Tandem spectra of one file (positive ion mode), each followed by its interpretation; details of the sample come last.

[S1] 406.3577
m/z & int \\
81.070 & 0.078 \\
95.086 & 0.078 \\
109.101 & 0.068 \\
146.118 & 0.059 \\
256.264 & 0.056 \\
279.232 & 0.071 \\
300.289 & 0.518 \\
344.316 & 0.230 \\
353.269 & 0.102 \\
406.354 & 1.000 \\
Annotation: By mass alone: 146.118 C7H16NO2+, 109.101 C8H13+, 95.086 C7H11+, 81.070 C6H9+. tR 4.5 min.

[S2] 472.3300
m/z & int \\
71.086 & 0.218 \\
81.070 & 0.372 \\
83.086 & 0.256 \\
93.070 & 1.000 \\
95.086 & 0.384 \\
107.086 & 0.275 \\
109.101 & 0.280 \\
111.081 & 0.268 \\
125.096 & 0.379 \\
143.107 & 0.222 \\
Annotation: By mass alone: 143.107 C8H15O2+, 111.081 C7H11O+, 109.101 C8H13+, 107.086 C8H11+, 95.086 C7H11+, 93.070 C7H9+, 83.086 C6H11+, 81.070 C6H9+, 71.086 C5H11+. tR 5.3 min.

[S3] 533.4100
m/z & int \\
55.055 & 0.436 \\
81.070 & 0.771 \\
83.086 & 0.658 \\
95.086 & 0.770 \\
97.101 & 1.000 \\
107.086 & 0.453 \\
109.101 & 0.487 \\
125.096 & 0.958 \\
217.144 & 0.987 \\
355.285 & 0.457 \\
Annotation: By mass alone: 109.101 C8H13+, 107.086 C8H11+, 97.101 C7H13+, 95.086 C7H11+, 83.086 C6H11+, 81.070 C6H9+, 55.055 C4H7+. tR 5.2 min.

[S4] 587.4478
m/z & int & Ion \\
57.070 & 0.045 & C4H9+ \\
71.086 & 0.042 & C5H11+ \\
81.070 & 0.026 & C6H9+ \\
85.101 & 0.026 & C6H13+ \\
89.060 & 0.123 &  \\
95.086 & 0.021 & C7H11+ \\
97.102 & 0.022 & C7H13+ \\
133.086 & 0.058 &  \\
189.113 & 0.024 & C9H17O4+ \\
587.451 & 1.000 & C31H64NaO8+ precursor \\
Annotation: Best ion formula, uncertain: C31H64NaO8+. This ion alone may not settle the call. Confidence 0.53. tR 6.0 min.

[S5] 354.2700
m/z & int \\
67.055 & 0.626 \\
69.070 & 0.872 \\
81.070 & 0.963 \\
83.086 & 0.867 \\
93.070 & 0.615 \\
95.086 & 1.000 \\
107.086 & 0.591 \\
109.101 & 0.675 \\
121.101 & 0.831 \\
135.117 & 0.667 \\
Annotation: Best ion formula, uncertain: C21H37O4+. The selected precursor is its M+1 isotope peak. Confidence 0.66. tR 5.3 min.

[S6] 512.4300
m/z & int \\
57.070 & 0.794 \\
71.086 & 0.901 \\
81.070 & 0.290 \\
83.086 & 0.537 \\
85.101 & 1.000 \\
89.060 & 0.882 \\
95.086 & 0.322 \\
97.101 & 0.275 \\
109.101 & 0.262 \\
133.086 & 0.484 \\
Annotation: By mass alone: 109.101 C8H13+, 97.101 C7H13+, 95.086 C7H11+, 89.060 C4H9O2+, 85.101 C6H13+, 83.086 C6H11+, 81.070 C6H9+, 71.086 C5H11+, 57.070 C4H9+. tR 5.3 min.

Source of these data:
Organism or sample type: Homo sapiens
MS platform: Q Exactive
Method: C18 positive ESI, Q Exactive
Extract: ethanol-water (9:1)
Material: vagina
Clinical group: healthy
Dataset: Amerindians UrbanizationGradient
Keywords: feces, urine, skin, urban
